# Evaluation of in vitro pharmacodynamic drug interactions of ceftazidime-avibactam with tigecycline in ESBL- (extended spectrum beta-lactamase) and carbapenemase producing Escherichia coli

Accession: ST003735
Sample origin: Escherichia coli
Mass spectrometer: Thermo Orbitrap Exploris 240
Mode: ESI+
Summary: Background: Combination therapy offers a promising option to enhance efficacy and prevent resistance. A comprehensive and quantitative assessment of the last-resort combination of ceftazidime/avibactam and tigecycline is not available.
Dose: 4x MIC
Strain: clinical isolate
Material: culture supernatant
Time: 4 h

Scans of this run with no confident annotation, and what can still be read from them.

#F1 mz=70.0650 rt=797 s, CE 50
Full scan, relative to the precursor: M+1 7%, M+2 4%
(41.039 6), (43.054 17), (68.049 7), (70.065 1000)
Neutral losses: HCN to 43.054. Ion formula C4H8N+; adduct and structure open. Estimated probability 0.99.

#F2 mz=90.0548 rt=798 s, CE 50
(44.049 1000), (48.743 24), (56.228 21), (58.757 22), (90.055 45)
Neutral losses: CH2O2 to 44.049. Ion formula C3H8NO2+; adduct and structure open. This scan alone may not settle the call. Estimated probability 0.98.
Ranked candidates for C3H7NO2 [M+H]+: Alanine, CC(N)C(=O)O, p=0.10; Sarcosine, CNCC(=O)O, p=0.03; none of these, p=0.87

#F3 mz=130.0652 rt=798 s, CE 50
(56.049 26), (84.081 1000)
Tentative composition C9H8N+. Possibly formed in the source. Much of the strong signal is not assigned to this ion. The spectrum may be mixed.

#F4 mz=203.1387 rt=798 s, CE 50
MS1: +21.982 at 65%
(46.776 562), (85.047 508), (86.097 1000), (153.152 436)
Likely formula C9H18N2O3 ([M+H]+, ion C9H19N2O3+). Much of the strong signal is not assigned to this ion.

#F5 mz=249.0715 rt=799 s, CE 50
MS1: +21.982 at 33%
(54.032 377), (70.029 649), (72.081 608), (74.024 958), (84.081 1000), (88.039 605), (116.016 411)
[M+H]+ of C8H12N2O7; a weak lead is Aspartyl-Aspartate, NC(CC(=O)O)C(=O)NC(CC(=O)O)C(=O)O or something close to it. Estimated probability 0.55.
Ranked candidates for C8H12N2O7 [M+H]+: Aspartyl-Aspartate, NC(CC(=O)O)C(=O)NC(CC(=O)O)C(=O)O, p=0.55; 2-((S)-3-Amino-3-carboxypropanamido)succinic acid, NC(CC(=O)NC(CC(=O)O)C(=O)O)C(=O)O, p=0.04; NC(CC(=O)OC(=O)C(N)CC(=O)O)C(=O)O, p=0.03; none of these, p=0.38

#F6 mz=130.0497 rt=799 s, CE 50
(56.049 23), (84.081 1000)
Tentative composition C5H8NO3+. Much of the strong signal is not assigned to this ion. The spectrum may be mixed.

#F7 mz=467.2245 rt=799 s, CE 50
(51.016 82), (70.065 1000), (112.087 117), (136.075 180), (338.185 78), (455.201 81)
[M+H]+ of C20H30N6O7; a weak lead is Arg-Tyr-Glu, NC(N)=NCCCC(N)C(=O)NC(Cc1ccc(O)cc1)C(=O)NC(CCC(=O)O)C(=O)O or something close to it. Likely class: Polypeptides. Estimated probability 0.52.
Ranked candidates for C20H30N6O7 [M+H]+: Arg-Tyr-Glu, NC(N)=NCCCC(N)C(=O)NC(Cc1ccc(O)cc1)C(=O)NC(CCC(=O)O)C(=O)O, p=0.30; none of these, p=0.70

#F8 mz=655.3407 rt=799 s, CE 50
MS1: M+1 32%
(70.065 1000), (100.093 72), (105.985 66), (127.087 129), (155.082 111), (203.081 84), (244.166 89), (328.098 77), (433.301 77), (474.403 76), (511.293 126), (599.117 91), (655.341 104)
Small ions: 155.082 C7H11N2O2+, 127.087 C6H11N2O+, 70.065 C4H8N+. Formula: undetermined. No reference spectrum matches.
